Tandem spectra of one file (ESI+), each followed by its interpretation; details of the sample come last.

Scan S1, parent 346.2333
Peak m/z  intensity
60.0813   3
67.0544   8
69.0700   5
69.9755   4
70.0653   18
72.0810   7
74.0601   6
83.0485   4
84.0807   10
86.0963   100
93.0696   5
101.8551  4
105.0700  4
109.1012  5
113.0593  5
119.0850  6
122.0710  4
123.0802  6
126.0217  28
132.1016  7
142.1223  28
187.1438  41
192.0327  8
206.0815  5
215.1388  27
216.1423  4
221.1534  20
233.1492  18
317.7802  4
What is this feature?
C16H32N3O5+; most likely C16H31N3O5 as [M+H]+. No structure assigned. A better scan would help confirm this. Confidence 0.86. RT 2.8 min.
Peaks:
- 233.1492 = C10H21N2O4+
- 221.1534 = C14H21O2+
- 215.1388 = C10H19N2O3+
- 187.1438 = C9H19N2O2+
- 142.1223 = C8H16NO+
- 132.1016 = C6H14NO2+
- 123.0802 = C8H11O+
- 122.0710 = C6H8N3+
- 119.0850 = C9H11+
- 113.0593 = C6H9O2+
- 109.1012 = C8H13+
- 105.0700 = C8H9+
- 93.0696 = C7H9+
- 86.0963 = C5H12N+
- 84.0807 = C5H10N+
- 83.0485 = C5H7O+
- 74.0601 = C3H8NO+
- 72.0810 = C4H10N+
- 70.0653 = C4H8N+
- 69.0700 = C5H9+
- 67.0544 = C5H7+

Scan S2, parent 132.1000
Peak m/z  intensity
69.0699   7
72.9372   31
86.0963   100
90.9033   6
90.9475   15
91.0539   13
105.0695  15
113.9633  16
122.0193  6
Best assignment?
C6H14NO2+; most likely C6H13NO2 as [M+H]+. No structure assigned. Confidence 0.88. RT 2.8 min.
Peaks:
- 86.0963 = C5H12N+ loss of CH2O2
- 69.0699 = C5H9+ loss of CH5NO2
Structure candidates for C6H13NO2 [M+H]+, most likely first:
- Leucine, CC(C)CC(N)C(=O)O 0.14
- Isoleucine, CCC(C)C(N)C(=O)O 0.06
- not listed 0.80

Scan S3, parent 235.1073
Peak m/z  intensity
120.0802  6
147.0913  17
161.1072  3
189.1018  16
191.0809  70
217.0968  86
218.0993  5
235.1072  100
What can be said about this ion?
[M+H]+ of C12H14N2O3; best candidate, uncertain: 4-(2-hydroxyethyl)-6,7-dimethyl-1H-quinoxaline-2,3-dione, Cc1cc2[nH]c(=O)c(=O)n(CCO)c2cc1C. Confidence 0.56. RT 2.9 min.
Peaks:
- 235.1072 = precursor
- 217.0968 = C12H13N2O2+ loss of H2O
- 191.0809 = C10H11N2O2+ loss of C2H4O
- 189.1018 = C11H13N2O+ loss of CH2O2
- 147.0913 = C9H11N2+ loss of C3H4O3
- 120.0802 = C8H10N+
Structure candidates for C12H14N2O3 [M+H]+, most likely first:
- 4-(2-hydroxyethyl)-6,7-dimethyl-1H-quinoxaline-2,3-dione, Cc1cc2[nH]c(=O)c(=O)n(CCO)c2cc1C 0.56
- not listed 0.44

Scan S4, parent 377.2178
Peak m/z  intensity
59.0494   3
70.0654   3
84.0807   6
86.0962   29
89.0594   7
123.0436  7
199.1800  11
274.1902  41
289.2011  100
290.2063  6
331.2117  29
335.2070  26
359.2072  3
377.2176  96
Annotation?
Mass differences fit C2H2O to 335.2070, CH2O2 to 331.2117. Ranked ion formulas (unconfirmed): C19H29N4O4+ 0.53. The first would be C19H28N4O4 as [M+H]+. Under C19H29N4O4+: assigned ions: 335.2070 C17H27N4O3+, 331.2117 C18H27N4O2+, 289.2011 C16H25N4O+, 274.1902 C16H24N3O+, 199.1800 C11H23N2O+, 123.0436 C7H7O2+, 86.0962 C5H12N+, 84.0807 C5H10N+. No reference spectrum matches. RT 2.9 min.

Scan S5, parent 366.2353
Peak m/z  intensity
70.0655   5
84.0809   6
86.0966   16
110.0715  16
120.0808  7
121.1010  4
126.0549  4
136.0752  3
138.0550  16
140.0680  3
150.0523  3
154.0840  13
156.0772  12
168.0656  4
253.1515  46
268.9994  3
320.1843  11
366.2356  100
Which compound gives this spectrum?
Best ion formula, uncertain: C17H33N3NaO4+. Confidence 0.75. RT 2.9 min.
Peaks:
- 366.2356 = precursor
- 253.1515 = C11H22N2NaO3+
- 168.0656 = C8H10NO3+
- 154.0840 = C6H13NNaO2+
- 150.0523 = C6H9NNaO2+
- 140.0680 = C5H11NNaO2+
- 138.0550 = C7H8NO2+
- 136.0752 = C8H10NO+
- 126.0549 = C6H8NO2+
- 121.1010 = C9H13+
- 120.0808 = C8H10N+
- 110.0715 = C5H8N3+
- 86.0966 = C5H12N+
- 84.0809 = C5H10N+
- 70.0655 = C4H8N+

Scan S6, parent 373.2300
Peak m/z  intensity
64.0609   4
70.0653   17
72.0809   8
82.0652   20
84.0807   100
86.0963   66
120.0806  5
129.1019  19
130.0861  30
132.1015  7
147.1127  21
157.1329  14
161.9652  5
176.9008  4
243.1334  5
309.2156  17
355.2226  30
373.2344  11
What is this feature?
Fragments with one fitting formula: 147.1127 C6H15N2O2+, 132.1015 C6H14NO2+, 130.0861 C6H12NO2+, 129.1019 C6H13N2O+, 86.0963 C5H12N+, 84.0807 C5H10N+, 82.0652 C5H8N+, 72.0809 C4H10N+, 70.0653 C4H8N+. Commonly read as 86.0963 (leucine or isoleucine immonium), 84.0807 (lysine or pipecolate immonium), 70.0653 (proline immonium), though other structures fit. Formula: undetermined. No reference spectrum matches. RT 2.9 min.

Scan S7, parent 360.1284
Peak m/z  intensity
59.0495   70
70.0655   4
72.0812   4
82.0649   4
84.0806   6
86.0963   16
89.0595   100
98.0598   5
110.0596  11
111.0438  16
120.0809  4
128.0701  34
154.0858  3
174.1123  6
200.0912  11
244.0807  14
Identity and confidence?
Best ion formula, uncertain: C15H22NO9+. This ion alone may not settle the call. Confidence 0.87. RT 2.9 min.
Peaks:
- 244.0807 = C10H14NO6+
- 200.0912 = C9H14NO4+
- 174.1123 = C8H16NO3+
- 128.0701 = C6H10NO2+
- 111.0438 = C6H7O2+
- 110.0596 = C6H8NO+
- 98.0598 = C5H8NO+
- 89.0595 = C4H9O2+
- 86.0963 = C5H12N+
- 84.0806 = C5H10N+
- 72.0812 = C4H10N+
- 70.0655 = C4H8N+
- 59.0495 = C3H7O+

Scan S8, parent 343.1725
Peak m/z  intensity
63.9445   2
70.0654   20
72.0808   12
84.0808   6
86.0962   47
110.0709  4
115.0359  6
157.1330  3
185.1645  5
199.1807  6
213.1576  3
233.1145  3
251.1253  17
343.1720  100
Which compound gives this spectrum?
Fragments with one fitting formula: 157.1330 C8H17N2O+, 110.0709 C5H8N3+, 86.0962 C5H12N+, 84.0808 C5H10N+, 72.0808 C4H10N+, 70.0654 C4H8N+. Commonly read as 86.0962 (leucine or isoleucine immonium), 70.0654 (proline immonium), though other structures fit. Formula: undetermined. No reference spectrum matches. RT 2.9 min.

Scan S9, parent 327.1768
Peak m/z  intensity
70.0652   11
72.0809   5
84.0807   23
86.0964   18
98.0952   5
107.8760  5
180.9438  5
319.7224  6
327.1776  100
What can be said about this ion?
Fragments with one fitting formula: 86.0964 C5H12N+, 84.0807 C5H10N+, 72.0809 C4H10N+, 70.0652 C4H8N+. Commonly read as 86.0964 (leucine or isoleucine immonium), 84.0807 (lysine or pipecolate immonium), 70.0652 (proline immonium), though other structures fit. Formula: undetermined. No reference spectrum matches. RT 2.9 min.

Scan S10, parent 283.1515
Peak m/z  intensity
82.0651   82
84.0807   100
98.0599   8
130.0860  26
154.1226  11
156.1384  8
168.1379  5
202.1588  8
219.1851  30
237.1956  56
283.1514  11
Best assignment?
Fragments with one fitting formula: 154.1226 C9H16NO+, 130.0860 C6H12NO2+, 98.0599 C5H8NO+, 84.0807 C5H10N+, 82.0651 C5H8N+. Commonly read as 84.0807 (lysine or pipecolate immonium), though other structures fit. Formula: undetermined. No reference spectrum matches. RT 3.0 min.

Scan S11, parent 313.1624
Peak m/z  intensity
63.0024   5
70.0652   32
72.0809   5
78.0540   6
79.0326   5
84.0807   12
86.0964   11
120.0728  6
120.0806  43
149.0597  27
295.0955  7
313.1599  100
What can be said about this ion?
Fragments with one fitting formula: 120.0806 C8H10N+, 86.0964 C5H12N+, 84.0807 C5H10N+, 72.0809 C4H10N+, 70.0652 C4H8N+. Commonly read as 120.0806 (phenylalanine immonium), 86.0964 (leucine or isoleucine immonium), 84.0807 (lysine or pipecolate immonium), though other structures fit. Formula: undetermined. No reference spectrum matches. RT 3.0 min.

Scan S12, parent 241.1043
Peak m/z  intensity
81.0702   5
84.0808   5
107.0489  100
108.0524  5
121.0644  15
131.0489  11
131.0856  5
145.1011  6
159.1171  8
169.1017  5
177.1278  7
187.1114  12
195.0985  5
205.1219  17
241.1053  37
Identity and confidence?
Best ion formula, uncertain: C10H18NaO5+. This ion alone may not settle the call. Confidence 0.65. RT 3.0 min.
Peaks:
- 241.1053 = precursor
- 195.0985 = C9H16NaO3+ loss of CH2O2
- 131.0856 = C10H11+
- 131.0489 = C9H7O+
- 121.0644 = C8H9O+
- 107.0489 = C7H7O+
- 81.0702 = C6H9+

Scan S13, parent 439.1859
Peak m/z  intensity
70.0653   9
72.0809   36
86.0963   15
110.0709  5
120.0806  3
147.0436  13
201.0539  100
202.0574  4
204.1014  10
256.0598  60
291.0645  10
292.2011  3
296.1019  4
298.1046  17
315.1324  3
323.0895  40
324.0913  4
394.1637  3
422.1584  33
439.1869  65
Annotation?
C24H27N2O6+; most likely C24H26N2O6 as [M+H]+. No structure assigned. Confidence 0.86. RT 3.0 min.
Peaks:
- 439.1869 = precursor
- 422.1584 = C24H24NO6+ loss of NH3
- 323.0895 = C19H15O5+
- 291.0645 = C18H11O4+
- 256.0598 = C14H10NO4+
- 204.1014 = C12H14NO2+
- 201.0539 = C12H9O3+
- 147.0436 = C9H7O2+
- 86.0963 = C5H12N+
- 72.0809 = C4H10N+
- 70.0653 = C4H8N+

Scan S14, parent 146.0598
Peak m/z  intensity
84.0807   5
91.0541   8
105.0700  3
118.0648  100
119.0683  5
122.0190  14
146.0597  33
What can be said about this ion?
The ion is C9H8NO+. A better scan would help confirm this. Confidence 0.98. RT 3.0 min.
Peaks:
- 146.0597 = precursor
- 118.0648 = C8H8N+ loss of CO
- 91.0541 = C7H7+ loss of C2HNO

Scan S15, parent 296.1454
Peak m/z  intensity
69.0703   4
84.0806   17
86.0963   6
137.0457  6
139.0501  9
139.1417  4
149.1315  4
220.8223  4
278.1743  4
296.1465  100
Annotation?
[M+H]+ of C19H21NS; best candidate, uncertain: CSc1ccc(C2CN3CCCC3c3ccccc32)cc1. A better scan would help confirm this. Confidence 0.59. RT 3.0 min.
Peaks:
- 296.1465 = precursor
- 149.1315 = C11H17+
- 86.0963 = C5H12N+
- 84.0806 = C5H10N+
- 69.0703 = C5H9+
Structure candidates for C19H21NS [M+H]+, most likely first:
- CSc1ccc(C2CN3CCCC3c3ccccc32)cc1 0.59
- not listed 0.41

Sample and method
Organism: Mus musculus
Instrument: Q Exactive
Study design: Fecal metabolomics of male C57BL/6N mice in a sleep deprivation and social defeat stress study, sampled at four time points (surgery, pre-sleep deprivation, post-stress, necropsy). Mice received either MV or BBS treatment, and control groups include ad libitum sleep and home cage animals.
Sample: sleep: ad libitum; material: stool; extract: methanol-water (1:1); treatment: MV; latitude and longitude as deposited: 42.06 N, 87.67 W; strain: C57BL/6N; method: C18 reverse phase, positive mode, Q Exactive; time: necropsy
Study: ONR Primary - Stool
Tags: sleep, GNPS, ONR, Stool, Metabolomics
Accession: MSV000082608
